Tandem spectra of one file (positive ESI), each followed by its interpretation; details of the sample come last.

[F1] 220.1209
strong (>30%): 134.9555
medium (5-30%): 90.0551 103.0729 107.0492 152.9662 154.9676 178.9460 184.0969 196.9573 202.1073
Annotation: Best ion formula, uncertain: C9H18NO5+. Much of the strong signal is not assigned to this ion. RT 58 s.

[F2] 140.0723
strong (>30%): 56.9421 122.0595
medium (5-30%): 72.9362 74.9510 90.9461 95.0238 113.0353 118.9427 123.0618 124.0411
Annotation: Likely formula C7H9NO2 ([M+H]+, ion C7H10NO2+). Much of the strong signal is not assigned to this ion. RT 55 s.

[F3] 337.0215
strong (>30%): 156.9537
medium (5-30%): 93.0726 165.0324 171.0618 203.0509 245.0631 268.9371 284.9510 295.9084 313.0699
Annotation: Neutral losses: C6H12O6 to 156.9537. RT 52 s.

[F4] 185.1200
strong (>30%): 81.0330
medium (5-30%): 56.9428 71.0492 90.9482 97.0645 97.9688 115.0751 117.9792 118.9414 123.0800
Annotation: Best ion formula, uncertain: C10H17O3+. (p = 0.57). RT 84 s.
Peaks: m/z 71.0492 C4H7O+ (loss of C6H10O2); m/z 81.0330 C5H5O+ (loss of C5H12O2); m/z 97.0645 C6H9O+ (loss of C4H8O2); m/z 115.0751 C6H11O2+ (loss of C4H6O); m/z 123.0800 C8H11O+ (loss of C2H6O2)

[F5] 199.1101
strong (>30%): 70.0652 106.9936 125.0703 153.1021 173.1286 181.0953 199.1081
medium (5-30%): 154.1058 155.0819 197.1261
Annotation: Likely formula C9H14N2O3 ([M+H]+, ion C9H15N2O3+). RT 63 s.

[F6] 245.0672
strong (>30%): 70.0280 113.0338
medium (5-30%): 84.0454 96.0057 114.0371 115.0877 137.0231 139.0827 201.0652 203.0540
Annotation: Neutral losses: C2H2O to 203.0540. Low-mass fragments fit 113.0338 C4H5N2O2+, 70.0280 C3H4NO+. RT 55 s.

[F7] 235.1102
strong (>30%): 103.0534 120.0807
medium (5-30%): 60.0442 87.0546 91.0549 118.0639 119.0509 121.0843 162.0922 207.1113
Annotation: Likely formula C12H14N2O3 ([M+H]+, ion C12H15N2O3+). Likely class: Carboxylic acids and derivatives. (p = 0.80). RT 79 s.
Chance of each structure: CYCLO(-PHE-SER), O=C1NC(Cc2ccccc2)C(=O)NC1CO as [M+H]+: 0.44; Ser-phe, NC(CO)C(=O)NC(Cc1ccccc1)C(=O)O as [M+H-H2O]+: 0.15; other: 0.41
Peaks: m/z 60.0442 C2H6NO+ (loss of C10H9NO2); m/z 87.0546 C3H7N2O+ (loss of C9H8O2); m/z 91.0549 C7H7+ (loss of C5H8N2O3); m/z 103.0534 C8H7+ (loss of C4H8N2O3); m/z 118.0639 C8H8N+ (loss of C4H7NO3); m/z 120.0807 C8H10N+ (loss of C4H5NO3); m/z 207.1113 C11H15N2O2+ (loss of CO)

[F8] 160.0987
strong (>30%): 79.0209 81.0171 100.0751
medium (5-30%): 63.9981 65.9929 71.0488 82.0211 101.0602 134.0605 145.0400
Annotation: Likely formula C7H13NO3 ([M+H]+, ion C7H14NO3+). Much of the strong signal is not assigned to this ion. RT 67 s.

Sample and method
Sample origin: Stachybotrys
MS platform: Xevo G2 Q-Tof
Treatment: SAHA (HDAC inhibitor)
Data set: Stachybotrys at
Keywords: spirolactans
